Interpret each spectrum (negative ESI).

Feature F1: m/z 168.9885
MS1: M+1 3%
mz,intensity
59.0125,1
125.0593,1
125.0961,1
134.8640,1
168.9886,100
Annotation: Reads as inorganic or metal-containing ion. This scan alone may not settle the call. RT = 168 s CE 30.

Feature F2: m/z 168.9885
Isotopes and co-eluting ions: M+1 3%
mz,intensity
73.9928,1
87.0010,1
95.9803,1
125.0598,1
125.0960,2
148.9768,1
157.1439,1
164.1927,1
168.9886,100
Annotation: Reads as inorganic or metal-containing ion. This scan alone may not settle the call. RT = 179 s CE 30.

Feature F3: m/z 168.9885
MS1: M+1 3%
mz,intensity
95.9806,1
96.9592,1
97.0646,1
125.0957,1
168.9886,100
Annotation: Reads as inorganic or metal-containing ion. This scan alone may not settle the call. RT = 185 s CE 30.

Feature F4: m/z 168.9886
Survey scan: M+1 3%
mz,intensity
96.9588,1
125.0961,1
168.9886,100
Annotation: Reads as inorganic or metal-containing ion. This scan alone may not settle the call. RT = 192 s CE 30.

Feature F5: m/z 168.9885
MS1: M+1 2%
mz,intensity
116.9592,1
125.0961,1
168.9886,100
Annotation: Reads as inorganic or metal-containing ion. This scan alone may not settle the call. RT = 198 s CE 30.

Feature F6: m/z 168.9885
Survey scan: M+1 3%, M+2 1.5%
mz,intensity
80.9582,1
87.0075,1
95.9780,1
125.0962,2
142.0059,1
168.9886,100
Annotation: Reads as inorganic or metal-containing ion. This scan alone may not settle the call. RT = 206 s CE 30.

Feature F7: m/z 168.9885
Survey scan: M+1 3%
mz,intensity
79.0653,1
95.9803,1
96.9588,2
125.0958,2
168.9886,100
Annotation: Reads as inorganic or metal-containing ion. This scan alone may not settle the call. RT = 212 s CE 30.

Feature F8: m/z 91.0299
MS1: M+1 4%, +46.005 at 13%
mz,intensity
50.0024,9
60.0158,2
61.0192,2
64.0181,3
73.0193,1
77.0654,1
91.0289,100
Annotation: Likely formula C5H4N2 ([M-H]-, ion C5H3N2-). This scan alone may not settle the call. RT = 216 s CE 30.
Peak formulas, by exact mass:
  50.0024 C3N- loss of C2H3N
  64.0181 C4H2N- loss of HCN
  91.0289 C5H3N2- precursor
Structure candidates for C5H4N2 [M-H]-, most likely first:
  Pyrrole-2-carbonitrile, N#Cc1ccc[nH]1 (0.31)
  1H-pyrrole-3-carbonitrile, N#Cc1cc[nH]c1 (0.05)
  pent-2-enedinitrile, N#CC=CCC#N (0.03)
  something else (0.61)

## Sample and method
Species: Homo sapiens
Instrument: Thermo Q Exactive Plus Orbitrap
Method: HILIC amide, negative mode, 1,2-13C-glucose labelling
Material: cell culture medium
Strain: A549
Time: start of labelling
Genotype: doxycycline-inducible NRF2 knockdown (shNRF2)
Sample metadata: chromatography: HILIC; XBridge BEH Amide (100 x 2.1mm,2.5um)
Study: NRF2 supports non-small cell lung cancer growth independently of CBP/p300-enhanced glutathione synthesis: Using 1,2-13C-glucose to measure PPP Flux in A549 cells (Part 3 of 3)
